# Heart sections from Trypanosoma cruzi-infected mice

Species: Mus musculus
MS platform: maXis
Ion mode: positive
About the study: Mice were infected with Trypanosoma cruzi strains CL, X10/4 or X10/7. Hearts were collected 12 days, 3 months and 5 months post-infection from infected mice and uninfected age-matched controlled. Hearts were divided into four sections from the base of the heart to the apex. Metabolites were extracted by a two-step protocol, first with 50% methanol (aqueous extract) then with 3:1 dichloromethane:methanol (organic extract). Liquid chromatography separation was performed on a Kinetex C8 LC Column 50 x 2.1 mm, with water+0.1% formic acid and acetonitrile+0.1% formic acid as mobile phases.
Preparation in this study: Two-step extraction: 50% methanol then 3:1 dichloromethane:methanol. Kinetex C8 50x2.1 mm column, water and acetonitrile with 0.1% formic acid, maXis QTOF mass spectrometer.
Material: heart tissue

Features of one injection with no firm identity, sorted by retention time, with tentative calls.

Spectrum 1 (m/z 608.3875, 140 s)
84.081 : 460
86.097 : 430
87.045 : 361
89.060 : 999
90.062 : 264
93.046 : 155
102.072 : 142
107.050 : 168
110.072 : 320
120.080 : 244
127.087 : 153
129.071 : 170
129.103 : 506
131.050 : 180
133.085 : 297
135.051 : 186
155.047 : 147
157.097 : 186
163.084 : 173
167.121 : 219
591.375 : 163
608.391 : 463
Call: Best ion formula, uncertain: C26H58NO14+. A better scan would help confirm this. Estimated probability 0.72.
Assigned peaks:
- 608.391 = C26H58NO14+ (precursor)
- 133.085 = C6H13O3+
- 131.050 = C9H7O+
- 129.071 = C10H9+
- 107.050 = C7H7O+
- 89.060 = C4H9O2+
- 87.045 = C4H7O2+

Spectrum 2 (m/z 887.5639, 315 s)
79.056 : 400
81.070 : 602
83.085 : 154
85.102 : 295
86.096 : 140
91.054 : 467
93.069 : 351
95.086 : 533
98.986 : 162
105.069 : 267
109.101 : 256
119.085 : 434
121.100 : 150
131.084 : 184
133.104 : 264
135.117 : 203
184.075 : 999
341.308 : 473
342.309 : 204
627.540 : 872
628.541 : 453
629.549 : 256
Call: Fragments with one fitting formula: 86.096 C5H12N+, 85.102 C6H13+, 83.085 C6H11+, 79.056 C6H7+.

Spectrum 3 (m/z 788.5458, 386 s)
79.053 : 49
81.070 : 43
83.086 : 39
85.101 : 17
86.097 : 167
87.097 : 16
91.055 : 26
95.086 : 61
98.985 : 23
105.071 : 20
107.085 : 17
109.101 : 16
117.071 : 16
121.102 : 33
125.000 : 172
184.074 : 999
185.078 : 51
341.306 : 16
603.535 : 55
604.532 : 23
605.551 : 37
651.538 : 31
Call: Likely the lipid PS 36:2 (C42H78NO10P, [M+H]+). Estimated probability 0.83.
Assigned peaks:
- 184.074 = C5H15NO4P+
- 125.000 = C2H6O4P+
- 95.086 = C7H11+
- 86.097 = C5H12N+
- 81.070 = C6H9+
- 79.053 = C6H7+

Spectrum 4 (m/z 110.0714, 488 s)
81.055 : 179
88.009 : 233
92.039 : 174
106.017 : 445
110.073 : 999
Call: Ion C5H8N3+, likely [M+H]+ of C5H7N3; structure open.

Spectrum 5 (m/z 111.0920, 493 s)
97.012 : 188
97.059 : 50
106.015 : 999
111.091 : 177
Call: Best ion formula, uncertain: C6H11N2+. Much of the strong signal is not assigned to this ion.

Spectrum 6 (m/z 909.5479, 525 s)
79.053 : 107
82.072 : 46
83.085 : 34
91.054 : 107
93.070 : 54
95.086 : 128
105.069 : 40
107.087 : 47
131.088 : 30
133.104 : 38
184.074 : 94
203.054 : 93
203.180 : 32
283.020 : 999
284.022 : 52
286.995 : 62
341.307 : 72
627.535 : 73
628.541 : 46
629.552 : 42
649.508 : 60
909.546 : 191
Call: A weak lead: PI 38:4, C47H83O13P, [M+Na]+. Estimated probability 0.65.
Assigned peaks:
- 909.546 = C47H83NaO13P+ (precursor)
- 341.307 = C21H41O3+
- 107.087 = C8H11+
- 95.086 = C7H11+
- 93.070 = C7H9+
- 91.054 = C7H7+
